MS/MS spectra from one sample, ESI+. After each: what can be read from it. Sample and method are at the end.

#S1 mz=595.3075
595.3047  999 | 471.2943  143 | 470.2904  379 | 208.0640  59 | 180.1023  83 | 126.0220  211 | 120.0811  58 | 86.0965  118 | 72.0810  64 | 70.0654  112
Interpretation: Fragments with one fitting formula: 120.0811 C8H10N+, 86.0965 C5H12N+, 72.0810 C4H10N+, 70.0654 C4H8N+. Often a marker: 120.0811 (phenylalanine immonium), 86.0965 (leucine or isoleucine immonium), 70.0654 (proline immonium); isomers are possible. tR 167 s.

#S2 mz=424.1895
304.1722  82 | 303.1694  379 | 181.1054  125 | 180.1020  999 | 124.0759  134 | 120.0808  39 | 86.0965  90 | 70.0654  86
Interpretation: Candidate ion formulas, none certain: C20H30N3O5S+ 0.23. Fragments with one fitting formula: 86.0965 C5H12N+, 70.0654 C4H8N+. tR 167 s.

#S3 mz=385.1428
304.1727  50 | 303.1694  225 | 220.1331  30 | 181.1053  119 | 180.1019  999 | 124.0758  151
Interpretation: Candidate ion formulas, none certain: C17H25N2O6S+ 0.29. tR 167 s.

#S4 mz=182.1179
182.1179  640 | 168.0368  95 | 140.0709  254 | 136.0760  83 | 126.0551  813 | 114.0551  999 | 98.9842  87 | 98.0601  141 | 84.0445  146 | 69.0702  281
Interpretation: C10H16NO2+; most likely C10H15NO2 as [M+H]+. No structure assigned. tR 168 s.
Peak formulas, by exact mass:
- 69.0702: C5H9+
- 84.0445: C4H6NO+ (C6H10O lost)
- 98.0601: C5H8NO+ (C5H8O lost)
- 114.0551: C5H8NO2+ (C5H8 lost)
- 126.0551: C6H8NO2+ (C4H8 lost)
- 136.0760: C8H10NO+ (C2H6O lost)
- 140.0709: C7H10NO2+ (C3H6 lost)
- 182.1179: C10H16NO2+ precursor

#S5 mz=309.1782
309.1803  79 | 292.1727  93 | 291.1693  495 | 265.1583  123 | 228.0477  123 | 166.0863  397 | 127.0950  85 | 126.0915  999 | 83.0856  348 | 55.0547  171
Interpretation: Candidate ion formulas, none certain: C14H26N2NaO4+ 0.10. Mass differences fit H2O to 291.1693. Fragments with one fitting formula: 83.0856 C6H11+, 55.0547 C4H7+. tR 168 s.

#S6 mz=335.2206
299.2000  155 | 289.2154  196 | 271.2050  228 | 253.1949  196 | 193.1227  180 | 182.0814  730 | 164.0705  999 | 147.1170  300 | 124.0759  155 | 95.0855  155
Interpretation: Mass differences fit 2 H2O to 299.2000, CH2O2 to 289.2154, CH2O2 + H2O to 271.2050. Fragments with one fitting formula: 147.1170 C11H15+, 95.0855 C7H11+. tR 169 s.

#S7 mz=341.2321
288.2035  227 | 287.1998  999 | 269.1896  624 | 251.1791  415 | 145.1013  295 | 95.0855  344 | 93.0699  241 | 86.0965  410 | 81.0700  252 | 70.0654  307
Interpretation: Mass differences fit 3 H2O to 287.1998. Fragments with one fitting formula: 145.1013 C11H13+, 95.0855 C7H11+, 93.0699 C7H9+, 86.0965 C5H12N+, 81.0700 C6H9+, 70.0654 C4H8N+. Often a marker: 86.0965 (leucine or isoleucine immonium), 70.0654 (proline immonium); isomers are possible. tR 169 s.

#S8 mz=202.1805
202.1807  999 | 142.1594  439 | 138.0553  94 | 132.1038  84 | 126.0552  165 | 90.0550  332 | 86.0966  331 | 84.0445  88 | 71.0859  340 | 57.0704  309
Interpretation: C11H24NO2+; most likely C11H23NO2 as [M+H]+. No structure assigned. tR 170 s.
Peak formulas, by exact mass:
- 57.0704: C4H9+
- 71.0859: C5H11+
- 84.0445: C4H6NO+
- 86.0966: C5H12N+
- 90.0550: C3H8NO2+
- 142.1594: C9H20N+ (C2H4O2 lost)
- 202.1807: C11H24NO2+ precursor

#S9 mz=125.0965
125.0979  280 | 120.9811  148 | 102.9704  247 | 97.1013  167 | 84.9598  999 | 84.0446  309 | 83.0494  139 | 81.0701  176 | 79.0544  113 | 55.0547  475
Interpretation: C8H13O+; most likely C8H12O as [M+H]+. No structure assigned. tR 170 s.

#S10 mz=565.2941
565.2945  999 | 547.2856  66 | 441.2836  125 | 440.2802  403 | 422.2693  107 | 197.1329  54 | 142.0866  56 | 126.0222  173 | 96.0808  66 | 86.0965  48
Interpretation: Candidate ion formulas, none certain: C29H45N2O7S+ 0.24. Mass differences fit H2O to 547.2856. Fragments with one fitting formula: 96.0808 C6H10N+, 86.0965 C5H12N+. tR 170 s.

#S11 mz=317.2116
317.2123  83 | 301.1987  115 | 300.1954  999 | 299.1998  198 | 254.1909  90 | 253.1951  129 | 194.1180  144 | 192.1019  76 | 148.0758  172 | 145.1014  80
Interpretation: Ion formula C20H29O3+; adduct and structure open. Much of the strong signal is not assigned to this ion. tR 170 s.

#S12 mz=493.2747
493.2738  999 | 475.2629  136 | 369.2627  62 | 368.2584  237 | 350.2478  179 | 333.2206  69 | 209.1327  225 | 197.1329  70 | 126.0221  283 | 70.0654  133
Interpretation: Candidate ion formulas, none certain: C26H41N2O5S+ 0.24. Mass differences fit H2O to 475.2629. Fragments with one fitting formula: 70.0654 C4H8N+. Often a marker: 70.0654 (proline immonium); isomers are possible. tR 171 s.

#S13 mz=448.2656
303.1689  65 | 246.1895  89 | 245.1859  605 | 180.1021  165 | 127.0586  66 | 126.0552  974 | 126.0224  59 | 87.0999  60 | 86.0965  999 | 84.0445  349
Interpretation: Candidate ion formulas, none certain: C20H38N3O8+ 0.10. Mass differences fit C8H13NO5 to 245.1859. Fragments with one fitting formula: 86.0965 C5H12N+, 84.0445 C4H6NO+. Often a marker: 86.0965 (leucine or isoleucine immonium), 84.0445 (glutamate or glutamine fragment); isomers are possible. tR 173 s.

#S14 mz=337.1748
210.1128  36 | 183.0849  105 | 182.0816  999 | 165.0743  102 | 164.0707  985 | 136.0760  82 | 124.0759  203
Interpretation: C17H25N2O5+; most likely C17H24N2O5 as [M+H]+. No structure assigned. This scan alone may not settle the call. tR 173 s.
Peak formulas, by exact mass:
- 124.0759: C7H10NO+
- 136.0760: C8H10NO+
- 164.0707: C9H10NO2+
- 182.0816: C9H12NO3+

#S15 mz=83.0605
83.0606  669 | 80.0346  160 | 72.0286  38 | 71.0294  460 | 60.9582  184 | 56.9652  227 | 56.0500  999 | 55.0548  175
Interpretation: Ion formula C4H7N2+; adduct and structure open. This scan alone may not settle the call. tR 173 s.

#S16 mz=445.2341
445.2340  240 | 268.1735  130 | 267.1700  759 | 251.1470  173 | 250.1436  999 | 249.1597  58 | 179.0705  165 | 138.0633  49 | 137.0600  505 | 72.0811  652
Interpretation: Tentatively JBIR-94, COc1cc(CCC(=O)NCCCCNC(=O)CCc2ccc(O)c(OC)c2)ccc1O (C24H32N2O6, [M+H]+). tR 174 s.
Peak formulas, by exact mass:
- 72.0811: C4H10N+
- 137.0600: C8H9O2+
- 179.0705: C10H11O3+
- 249.1597: C14H21N2O2+
- 250.1436: C14H20NO3+
- 267.1700: C14H23N2O3+
- 445.2340: C24H33N2O6+ precursor
Ranked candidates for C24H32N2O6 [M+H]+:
- JBIR-94, COc1cc(CCC(=O)NCCCCNC(=O)CCc2ccc(O)c(OC)c2)ccc1O 70%
- something else 30%

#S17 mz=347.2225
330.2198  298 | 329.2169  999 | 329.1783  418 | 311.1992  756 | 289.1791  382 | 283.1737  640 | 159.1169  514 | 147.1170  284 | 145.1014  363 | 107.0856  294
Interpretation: C21H31O4+; most likely C21H30O4 as [M+H]+. No structure assigned. tR 175 s.
Peak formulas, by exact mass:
- 107.0856: C8H11+
- 145.1014: C11H13+
- 147.1170: C11H15+
- 159.1169: C12H15+
- 289.1791: C18H25O3+ (C3H6O lost)
- 311.1992: C21H27O2+ (2 H2O lost)

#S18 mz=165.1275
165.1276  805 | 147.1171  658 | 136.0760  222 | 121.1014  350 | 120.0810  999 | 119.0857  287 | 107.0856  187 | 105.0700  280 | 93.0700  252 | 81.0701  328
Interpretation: Mass differences fit H2O to 147.1171, C2H6O to 119.0857. Fragments with one fitting formula: 147.1171 C11H15+, 121.1014 C9H13+, 120.0810 C8H10N+, 119.0857 C9H11+, 107.0856 C8H11+, 105.0700 C8H9+, 93.0700 C7H9+, 81.0701 C6H9+. Often a marker: 120.0810 (phenylalanine immonium); isomers are possible. tR 175 s.

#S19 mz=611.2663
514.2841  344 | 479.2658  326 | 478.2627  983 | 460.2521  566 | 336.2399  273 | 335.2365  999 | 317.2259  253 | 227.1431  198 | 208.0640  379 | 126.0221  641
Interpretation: C26H47N2O10S2+; most likely C26H43NO10S2 as [M+NH4]+. No structure assigned. Class: Steroids and steroid derivatives. tR 175 s.
Peak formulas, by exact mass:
- 126.0221: C2H8NO3S+
- 208.0640: C7H14NO4S+
- 227.1431: C16H19O+
- 514.2841: C26H44NO7S+ (H3NO3S lost)

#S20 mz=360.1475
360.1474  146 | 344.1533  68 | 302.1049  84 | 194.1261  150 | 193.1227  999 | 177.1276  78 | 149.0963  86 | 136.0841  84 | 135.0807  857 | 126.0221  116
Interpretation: C16H26NO6S+; most likely C16H25NO6S as [M+H]+. No structure assigned. This scan alone may not settle the call. tR 175 s.
Peak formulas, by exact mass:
- 126.0221: C2H8NO3S+
- 135.0807: C9H11O+
- 149.0963: C10H13O+
- 177.1276: C12H17O+
- 193.1227: C12H17O2+
- 302.1049: C13H20NO5S+ (C3H6O lost)
- 360.1474: C16H26NO6S+ precursor
Ranked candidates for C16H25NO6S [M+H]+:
- COc1cc(CCCCCCC(=O)NCCS(=O)(=O)O)ccc1O (in silico) 14%
- something else 86%

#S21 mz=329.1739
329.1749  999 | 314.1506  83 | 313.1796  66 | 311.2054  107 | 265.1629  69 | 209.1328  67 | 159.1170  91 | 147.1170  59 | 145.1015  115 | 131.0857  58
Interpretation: Tentative composition C20H25O4+. This scan alone may not settle the call. tR 176 s.
Peak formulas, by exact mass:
- 131.0857: C10H11+
- 145.1015: C11H13+
- 147.1170: C11H15+
- 159.1170: C12H15+
- 209.1328: C16H17+
- 314.1506: C19H22O4+•
- 329.1749: C20H25O4+ precursor
Ranked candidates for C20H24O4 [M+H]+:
- Crocetin, CC(C=CC=C(C)C(=O)O)=CC=CC=C(C)C=CC=C(C)C(=O)O 19%
- something else 81%

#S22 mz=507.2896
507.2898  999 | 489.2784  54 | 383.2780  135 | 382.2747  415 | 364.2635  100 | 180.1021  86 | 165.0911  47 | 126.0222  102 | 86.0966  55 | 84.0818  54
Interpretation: Candidate ion formulas, none certain: C27H43N2O5S+ 0.36; C23H43N2O10+ 0.18. Mass differences fit H2O to 489.2784. Fragments with one fitting formula: 86.0966 C5H12N+, 84.0818 C5H10N+. tR 176 s.

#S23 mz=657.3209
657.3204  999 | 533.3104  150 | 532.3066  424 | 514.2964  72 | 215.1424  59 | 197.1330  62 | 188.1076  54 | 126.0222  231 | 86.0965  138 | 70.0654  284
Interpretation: Candidate ion formulas, none certain: C31H49N2O13+ 0.17. Fragments with one fitting formula: 86.0965 C5H12N+, 70.0654 C4H8N+. Often a marker: 86.0965 (leucine or isoleucine immonium), 70.0654 (proline immonium); isomers are possible. tR 177 s.

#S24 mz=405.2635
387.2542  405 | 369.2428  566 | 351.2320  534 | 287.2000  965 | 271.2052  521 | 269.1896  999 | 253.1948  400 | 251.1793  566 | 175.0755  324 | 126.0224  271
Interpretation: Mass differences fit H2O to 387.2542, 2 H2O to 369.2428, 3 H2O to 351.2320. tR 177 s.

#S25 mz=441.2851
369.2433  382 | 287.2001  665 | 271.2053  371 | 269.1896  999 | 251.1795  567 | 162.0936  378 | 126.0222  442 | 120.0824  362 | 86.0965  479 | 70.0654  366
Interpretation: Fragments with one fitting formula: 86.0965 C5H12N+, 70.0654 C4H8N+. Often a marker: 86.0965 (leucine or isoleucine immonium), 70.0654 (proline immonium); isomers are possible. tR 178 s.

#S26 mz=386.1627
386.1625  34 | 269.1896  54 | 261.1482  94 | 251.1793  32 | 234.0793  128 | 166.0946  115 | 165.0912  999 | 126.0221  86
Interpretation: Tentatively alpha-CEHC taurine, Cc1c(C)c2c(c(C)c1O)CCC(C)(CCC(=O)NCCS(=O)(=O)O)O2 (C18H27NO6S, [M+H]+). Class: Benzopyrans. tR 178 s.
Peak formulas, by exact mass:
- 126.0221: C2H8NO3S+
- 165.0912: C10H13O2+
- 234.0793: C9H16NO4S+
- 261.1482: C16H21O3+
- 386.1625: C18H28NO6S+ precursor
Ranked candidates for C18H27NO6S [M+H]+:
- alpha-CEHC taurine, Cc1c(C)c2c(c(C)c1O)CCC(C)(CCC(=O)NCCS(=O)(=O)O)O2 68%
- something else 32%

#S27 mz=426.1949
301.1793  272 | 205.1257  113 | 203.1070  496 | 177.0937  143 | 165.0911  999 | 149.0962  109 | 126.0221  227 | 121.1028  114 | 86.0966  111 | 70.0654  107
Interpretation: Tentative composition C21H32NO6S+. tR 179 s.
Peak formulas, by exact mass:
- 70.0654: C4H8N+
- 86.0966: C5H12N+
- 126.0221: C2H8NO3S+
- 149.0962: C10H13O+
- 165.0911: C10H13O2+
- 177.0937: C8H17O2S+
- 203.1070: C13H15O2+
- 205.1257: C10H21O2S+
- 301.1793: C19H25O3+

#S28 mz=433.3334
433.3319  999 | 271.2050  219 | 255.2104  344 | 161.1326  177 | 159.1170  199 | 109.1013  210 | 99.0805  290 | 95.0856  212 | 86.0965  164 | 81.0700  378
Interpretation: Fragments with one fitting formula: 161.1326 C12H17+, 159.1170 C12H15+, 109.1013 C8H13+, 95.0856 C7H11+, 86.0965 C5H12N+, 81.0700 C6H9+. Often a marker: 86.0965 (leucine or isoleucine immonium); isomers are possible. tR 179 s.

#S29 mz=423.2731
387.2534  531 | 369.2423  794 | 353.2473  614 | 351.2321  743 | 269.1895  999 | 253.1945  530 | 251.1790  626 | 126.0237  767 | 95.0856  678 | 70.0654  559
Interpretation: Mass differences fit 2 H2O to 387.2534, 3 H2O to 369.2423. Fragments with one fitting formula: 95.0856 C7H11+, 70.0654 C4H8N+. Often a marker: 70.0654 (proline immonium); isomers are possible. tR 179 s.

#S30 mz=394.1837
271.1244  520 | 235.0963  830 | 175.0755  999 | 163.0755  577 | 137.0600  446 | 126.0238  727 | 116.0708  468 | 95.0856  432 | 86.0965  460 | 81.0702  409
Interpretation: Tentative composition C18H29NNaO7+. Another ion of the same compound would help confirm this. tR 180 s.
Peak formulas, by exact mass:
- 81.0702: C6H9+
- 86.0965: C5H12N+
- 95.0856: C7H11+
- 116.0708: C5H10NO2+
- 137.0600: C8H9O2+
- 163.0755: C10H11O2+
- 175.0755: C11H11O2+
- 235.0963: C13H15O4+

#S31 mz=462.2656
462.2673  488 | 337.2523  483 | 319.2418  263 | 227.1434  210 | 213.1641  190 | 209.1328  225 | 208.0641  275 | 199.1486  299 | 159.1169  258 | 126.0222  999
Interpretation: Tentative composition C26H40NO4S+. tR 180 s.
Peak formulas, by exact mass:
- 126.0222: C2H8NO3S+
- 159.1169: C12H15+
- 199.1486: C15H19+
- 208.0641: C7H14NO4S+
- 209.1328: C16H17+
- 213.1641: C16H21+
- 227.1434: C16H19O+
- 319.2418: C24H31+
- 337.2523: C24H33O+
- 462.2673: C26H40NO4S+ precursor

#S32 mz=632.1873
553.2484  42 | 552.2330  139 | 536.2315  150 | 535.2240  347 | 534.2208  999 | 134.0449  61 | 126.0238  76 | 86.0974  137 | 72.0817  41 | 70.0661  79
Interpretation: Mass differences fit SO3 to 552.2330. Fragments with one fitting formula: 86.0974 C5H12N+, 70.0661 C4H8N+. tR 181 s.

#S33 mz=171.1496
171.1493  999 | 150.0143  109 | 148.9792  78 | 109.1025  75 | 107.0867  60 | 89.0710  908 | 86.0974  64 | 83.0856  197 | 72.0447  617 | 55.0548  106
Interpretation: Tentatively 3-Cyclohexyl-1,1-dimethylurea, CN(C)C(=O)NC1CCCCC1 (C9H18N2O, [M+H]+). tR 181 s.
Peak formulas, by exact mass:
- 55.0548: C4H7+
- 72.0447: C3H6NO+ (C6H13N lost)
- 83.0856: C6H11+ (C3H8N2O lost)
- 86.0974: C5H12N+ (C4H7NO lost)
- 89.0710: C3H9N2O+ (C6H10 lost)
- 107.0867: C8H11+ (CH8N2O lost)
- 109.1025: C8H13+ (CH6N2O lost)
- 171.1493: C9H19N2O+ precursor
Ranked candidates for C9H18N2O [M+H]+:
- 3-Cyclohexyl-1,1-dimethylurea, CN(C)C(=O)NC1CCCCC1 61%
- something else 39%

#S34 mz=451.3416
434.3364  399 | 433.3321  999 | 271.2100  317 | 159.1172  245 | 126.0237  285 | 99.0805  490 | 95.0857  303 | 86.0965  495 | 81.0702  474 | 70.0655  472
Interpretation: Mass differences fit H2O to 433.3321. Fragments with one fitting formula: 159.1172 C12H15+, 95.0857 C7H11+, 86.0965 C5H12N+, 81.0702 C6H9+, 70.0655 C4H8N+. Often a marker: 86.0965 (leucine or isoleucine immonium), 70.0655 (proline immonium); isomers are possible. tR 181 s.

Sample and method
Source: Mus musculus
Acquired on: Q-Exactive
Preparation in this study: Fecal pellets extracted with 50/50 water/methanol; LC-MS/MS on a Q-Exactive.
Time: collection 17
Treatment: intermittent hypoxia (IHH)
Setting: In chamber
Genotype: LDLR knockout
Dose: 8 weeks
Latitude and longitude as deposited: 32.84 N, 117.26 W
Material: feces
Cage: 1
Extract: 50/50 water/methanol
Medium: high-fat diet
Project: Mouse Fecal Metabolites
Keywords: Mouse, Fecal, Feces
